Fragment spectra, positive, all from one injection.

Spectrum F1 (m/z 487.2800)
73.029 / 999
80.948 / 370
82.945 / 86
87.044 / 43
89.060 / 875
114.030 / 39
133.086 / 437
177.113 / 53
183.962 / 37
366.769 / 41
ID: Fragments with one fitting formula: 89.060 C4H9O2+, 73.029 C3H5O2+. Possible markers: 89.060 (polyethylene glycol unit). Tentative formulas, best first: C27H39N2O6+ (score 0.44, explains 67%); C23H45NaO7P+ (score 0.22, explains 75%). RT 5.7 min.

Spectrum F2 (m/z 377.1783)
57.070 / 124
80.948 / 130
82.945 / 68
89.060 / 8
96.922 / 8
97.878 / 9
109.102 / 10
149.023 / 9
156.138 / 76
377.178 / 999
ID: Composition C15H30NaO9+; not identified further. This ion alone may not settle the call. RT 5.7 min.

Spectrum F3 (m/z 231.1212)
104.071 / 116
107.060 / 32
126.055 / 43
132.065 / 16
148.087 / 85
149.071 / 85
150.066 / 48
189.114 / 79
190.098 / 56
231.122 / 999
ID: Fragments with one fitting formula: 107.060 C6H7N2+. RT 5.7 min.

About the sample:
Source given for the study: environmental samples
Instrument: Q Exactive
Study design: Untargeted LC-MS/MS metabolomics of environmental samples from the Earth Microbiome Project 500 (EMP500) sample set. The runs are samples spread over plates, plus blanks, washes and standard mixes.
Preparation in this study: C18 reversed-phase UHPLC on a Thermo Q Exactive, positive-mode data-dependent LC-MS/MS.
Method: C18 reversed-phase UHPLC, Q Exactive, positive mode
Title: EMP 500 Metabolomics
MassIVE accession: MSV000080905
